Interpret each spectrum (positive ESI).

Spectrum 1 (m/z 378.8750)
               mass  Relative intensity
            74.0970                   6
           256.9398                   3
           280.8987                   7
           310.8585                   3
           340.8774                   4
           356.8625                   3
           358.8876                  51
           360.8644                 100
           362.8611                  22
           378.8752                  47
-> Reads as inorganic or metal-containing ion. Elutes at 0.6 min.

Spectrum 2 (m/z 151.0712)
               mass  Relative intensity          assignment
            57.0454                  19 C2H5N2+ loss of C2H6O4
            72.0449                   8 C3H6NO+ loss of CH5NO3
            73.0528                  23
            90.0554                 100 C3H8NO2+ loss of CH3NO2
            93.0339                  15
            95.0858                   8
           107.0858                   9
           111.0443                  16
           120.0659                  11
           125.0599                  12
-> Best ion formula, uncertain: C4H11N2O4+. Elutes at 0.5 min.

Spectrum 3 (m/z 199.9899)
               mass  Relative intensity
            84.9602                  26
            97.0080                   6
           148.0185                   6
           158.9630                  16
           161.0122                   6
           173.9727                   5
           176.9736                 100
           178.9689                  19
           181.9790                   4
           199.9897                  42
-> Reads as inorganic or metal-containing ion. Elutes at 0.6 min.

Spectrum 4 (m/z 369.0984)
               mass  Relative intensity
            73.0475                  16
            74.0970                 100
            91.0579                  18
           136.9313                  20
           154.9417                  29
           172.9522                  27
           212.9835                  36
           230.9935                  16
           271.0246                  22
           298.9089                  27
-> By mass alone: 74.0970 C4H12N+. Elutes at 0.6 min.

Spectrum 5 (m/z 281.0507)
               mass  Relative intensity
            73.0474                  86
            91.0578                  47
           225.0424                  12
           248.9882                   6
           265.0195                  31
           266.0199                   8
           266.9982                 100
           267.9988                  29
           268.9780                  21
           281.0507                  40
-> Reads as siloxane background ion. Elutes at 0.5 min.

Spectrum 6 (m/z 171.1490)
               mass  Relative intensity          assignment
            55.0549                  14             C4H7+
            57.0342                  42            C3H5O+
            72.0450                  99 C3H6NO+ loss of C6H13N
            73.0475                  11
            83.0860                  26 C6H11+ loss of C3H8N2O
            88.0221                  12
            89.0714                 100 C3H9N2O+ loss of C6H10
           131.0855                  24
           146.0811                  19
           171.1491                  85         precursor
-> C9H19N2O+; most likely C9H18N2O as [M+H]+. No structure assigned. Elutes at 0.5 min.

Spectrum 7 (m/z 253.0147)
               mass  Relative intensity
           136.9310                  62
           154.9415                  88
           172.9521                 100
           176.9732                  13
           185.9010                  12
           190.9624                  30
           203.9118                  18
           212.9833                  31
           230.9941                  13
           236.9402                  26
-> Reads as inorganic or metal-containing ion. Elutes at 0.6 min.

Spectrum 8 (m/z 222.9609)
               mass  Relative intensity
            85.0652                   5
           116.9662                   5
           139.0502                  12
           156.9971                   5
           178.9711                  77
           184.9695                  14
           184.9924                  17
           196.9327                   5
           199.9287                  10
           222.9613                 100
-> Reads as inorganic or metal-containing ion. Elutes at 0.6 min.

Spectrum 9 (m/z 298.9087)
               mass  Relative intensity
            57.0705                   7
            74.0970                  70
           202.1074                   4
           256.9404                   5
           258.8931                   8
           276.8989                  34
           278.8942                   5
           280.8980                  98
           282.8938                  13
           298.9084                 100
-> Neutral losses: H2O to 280.8980. By mass alone: 74.0970 C4H12N+, 57.0705 C4H9+. Elutes at 0.7 min.

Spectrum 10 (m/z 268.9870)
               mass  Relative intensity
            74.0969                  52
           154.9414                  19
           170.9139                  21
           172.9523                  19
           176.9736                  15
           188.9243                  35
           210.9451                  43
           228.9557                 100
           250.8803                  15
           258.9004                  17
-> Reads as inorganic or metal-containing ion. Elutes at 0.7 min.

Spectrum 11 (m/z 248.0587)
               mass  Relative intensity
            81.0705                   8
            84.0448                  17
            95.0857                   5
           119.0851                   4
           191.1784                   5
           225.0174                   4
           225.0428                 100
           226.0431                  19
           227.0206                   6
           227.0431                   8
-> Reads as siloxane background ion. Elutes at 0.4 min.

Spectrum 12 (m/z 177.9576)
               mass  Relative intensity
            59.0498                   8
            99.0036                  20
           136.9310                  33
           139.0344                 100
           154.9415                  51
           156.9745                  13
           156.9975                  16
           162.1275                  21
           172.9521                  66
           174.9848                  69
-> Unknown. Elutes at 0.6 min.

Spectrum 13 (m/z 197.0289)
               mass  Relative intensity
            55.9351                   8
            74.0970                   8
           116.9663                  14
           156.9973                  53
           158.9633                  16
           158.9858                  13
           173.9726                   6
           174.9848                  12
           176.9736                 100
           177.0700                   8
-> Reads as inorganic or metal-containing ion. Elutes at 0.5 min.

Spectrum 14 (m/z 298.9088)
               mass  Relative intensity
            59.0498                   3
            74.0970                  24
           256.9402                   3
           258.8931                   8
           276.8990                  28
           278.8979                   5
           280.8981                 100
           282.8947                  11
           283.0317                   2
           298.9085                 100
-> Neutral losses: H2O to 280.8981. By mass alone: 74.0970 C4H12N+. Elutes at 0.6 min.

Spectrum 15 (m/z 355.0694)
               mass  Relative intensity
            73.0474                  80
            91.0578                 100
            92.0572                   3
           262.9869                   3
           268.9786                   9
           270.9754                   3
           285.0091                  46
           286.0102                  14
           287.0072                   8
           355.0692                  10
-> Reads as siloxane background ion. Elutes at 0.5 min.

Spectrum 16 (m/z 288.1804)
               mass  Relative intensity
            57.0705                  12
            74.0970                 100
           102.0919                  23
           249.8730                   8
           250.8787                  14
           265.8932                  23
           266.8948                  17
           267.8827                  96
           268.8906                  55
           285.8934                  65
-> The ion is C14H26NO5+. Some main peaks are unassigned, so the spectrum may be mixed. Elutes at 0.7 min.

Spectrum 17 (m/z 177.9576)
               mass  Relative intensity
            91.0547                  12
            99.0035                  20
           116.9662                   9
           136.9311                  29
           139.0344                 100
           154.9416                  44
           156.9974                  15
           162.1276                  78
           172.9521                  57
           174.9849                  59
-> No confident match or formula. Elutes at 0.7 min.

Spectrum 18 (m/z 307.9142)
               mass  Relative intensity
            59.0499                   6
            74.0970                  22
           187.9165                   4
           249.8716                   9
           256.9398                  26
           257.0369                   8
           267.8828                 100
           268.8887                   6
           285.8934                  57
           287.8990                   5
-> Reads as inorganic or metal-containing ion. Elutes at 0.6 min.

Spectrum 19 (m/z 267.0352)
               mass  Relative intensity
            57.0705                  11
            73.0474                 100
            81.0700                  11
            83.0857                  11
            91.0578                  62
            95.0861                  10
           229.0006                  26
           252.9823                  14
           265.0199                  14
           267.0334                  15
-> By mass alone: 57.0705 C4H9+. Elutes at 0.5 min.

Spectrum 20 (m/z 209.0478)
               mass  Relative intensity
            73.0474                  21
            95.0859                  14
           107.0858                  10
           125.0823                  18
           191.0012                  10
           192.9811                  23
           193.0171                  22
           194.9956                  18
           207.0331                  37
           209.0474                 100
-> No annotation. Elutes at 0.5 min.

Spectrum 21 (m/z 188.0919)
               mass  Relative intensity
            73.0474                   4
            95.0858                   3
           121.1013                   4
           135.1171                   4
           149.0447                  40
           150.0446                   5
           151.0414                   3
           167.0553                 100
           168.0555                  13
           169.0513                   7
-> Reads as siloxane background ion. Elutes at 0.5 min.

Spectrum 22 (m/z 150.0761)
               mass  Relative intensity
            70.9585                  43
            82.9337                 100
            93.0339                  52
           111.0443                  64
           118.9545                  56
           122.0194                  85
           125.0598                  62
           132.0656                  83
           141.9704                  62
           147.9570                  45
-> C5H12NO4+; most likely C5H11NO4 as [M+H]+. No structure assigned. Some main peaks are unassigned, so the spectrum may be mixed. Elutes at 0.5 min.

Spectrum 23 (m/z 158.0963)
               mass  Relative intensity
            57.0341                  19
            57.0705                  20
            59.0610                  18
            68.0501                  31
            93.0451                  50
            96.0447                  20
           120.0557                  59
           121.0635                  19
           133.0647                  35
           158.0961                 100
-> By mass alone: 68.0501 C4H6N+, 57.0705 C4H9+. Elutes at 0.4 min.

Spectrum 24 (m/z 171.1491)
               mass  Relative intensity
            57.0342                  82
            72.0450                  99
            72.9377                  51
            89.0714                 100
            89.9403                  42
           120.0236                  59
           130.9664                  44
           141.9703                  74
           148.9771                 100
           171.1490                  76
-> Best ion formula, uncertain: C9H19N2O+. Some main peaks are unassigned, so the spectrum may be mixed. Elutes at 0.6 min.

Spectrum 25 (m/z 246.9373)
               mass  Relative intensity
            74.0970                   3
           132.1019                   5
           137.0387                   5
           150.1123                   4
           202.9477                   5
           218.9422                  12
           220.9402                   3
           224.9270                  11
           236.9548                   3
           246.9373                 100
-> Neutral losses: CO to 218.9422, CO2 to 202.9477. Elutes at 0.7 min.

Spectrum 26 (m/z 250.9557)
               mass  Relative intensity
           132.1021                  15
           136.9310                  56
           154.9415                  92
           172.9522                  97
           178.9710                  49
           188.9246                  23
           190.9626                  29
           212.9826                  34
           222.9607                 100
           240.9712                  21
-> Reads as inorganic or metal-containing ion. Elutes at 0.7 min.

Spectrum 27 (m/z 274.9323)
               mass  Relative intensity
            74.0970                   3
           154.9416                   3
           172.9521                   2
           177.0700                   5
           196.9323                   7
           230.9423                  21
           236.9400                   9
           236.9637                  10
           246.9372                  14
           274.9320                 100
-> Reads as inorganic or metal-containing ion. Elutes at 0.6 min.

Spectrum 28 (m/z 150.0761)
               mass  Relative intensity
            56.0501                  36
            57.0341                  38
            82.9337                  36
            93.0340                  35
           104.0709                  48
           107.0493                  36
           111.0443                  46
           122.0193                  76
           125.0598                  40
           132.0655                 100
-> C5H12NO4+; most likely C5H11NO4 as [M+H]+. No structure assigned. Some main peaks are unassigned, so the spectrum may be mixed. Elutes at 0.6 min.

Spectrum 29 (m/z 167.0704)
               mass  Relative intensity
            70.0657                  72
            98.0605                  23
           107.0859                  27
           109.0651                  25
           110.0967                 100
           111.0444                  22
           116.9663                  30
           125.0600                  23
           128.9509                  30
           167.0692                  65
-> Neutral losses: C2H2O to 125.0600. By mass alone: 125.0600 C7H9O2+, 111.0444 C6H7O2+, 109.0651 C7H9O+, 107.0859 C8H11+, 98.0605 C5H8NO+. Elutes at 0.5 min.

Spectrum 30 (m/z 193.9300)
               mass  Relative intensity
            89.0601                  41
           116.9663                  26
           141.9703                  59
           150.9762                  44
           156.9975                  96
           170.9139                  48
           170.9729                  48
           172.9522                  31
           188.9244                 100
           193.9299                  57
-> Reads as inorganic or metal-containing ion. Elutes at 0.6 min.

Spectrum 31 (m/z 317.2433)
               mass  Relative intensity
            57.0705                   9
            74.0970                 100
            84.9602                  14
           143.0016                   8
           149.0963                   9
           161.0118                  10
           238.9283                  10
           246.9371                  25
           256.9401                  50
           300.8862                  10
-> By mass alone: 74.0970 C4H12N+, 57.0705 C4H9+. Elutes at 0.6 min.

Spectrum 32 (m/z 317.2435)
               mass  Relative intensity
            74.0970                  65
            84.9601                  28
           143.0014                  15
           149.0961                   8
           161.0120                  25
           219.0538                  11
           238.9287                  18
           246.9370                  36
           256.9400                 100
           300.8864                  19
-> By mass alone: 74.0970 C4H12N+. Elutes at 0.6 min.

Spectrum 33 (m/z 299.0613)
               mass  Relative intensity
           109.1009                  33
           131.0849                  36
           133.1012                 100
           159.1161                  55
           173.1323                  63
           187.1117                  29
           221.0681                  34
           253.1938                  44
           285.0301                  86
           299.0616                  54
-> Not annotated. Elutes at 0.5 min.

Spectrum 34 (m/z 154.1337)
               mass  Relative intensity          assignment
            57.0454                  61 C2H5N2+ loss of C6H11N
            57.0705                  18 C4H9+ loss of C4H7N3
            69.0705                  22 C5H9+ loss of C3H7N3
            81.0704                  21 C6H9+ loss of C2H7N3
            95.0858                  20 C7H11+ loss of CH5N3
            98.0716                  24 C4H8N3+ loss of C4H8
           109.0648                  15
           109.1014                  21
           113.1075                  28 C6H13N2+ loss of C2H3N
           154.1339                 100         precursor
-> Best ion formula, uncertain: C8H16N3+. Elutes at 0.5 min.

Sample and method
Source given for the study: environmental samples
Mass spectrometer: Q Exactive HF
Study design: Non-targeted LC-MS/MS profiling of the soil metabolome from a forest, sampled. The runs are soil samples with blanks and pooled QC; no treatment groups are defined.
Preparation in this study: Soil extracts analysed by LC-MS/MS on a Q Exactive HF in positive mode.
Method: positive mode LC-MS/MS, Q Exactive HF
Material: forest soil
Setting: forest
Study: Tuebingen Forest Soil Meta-Metabolome
Repository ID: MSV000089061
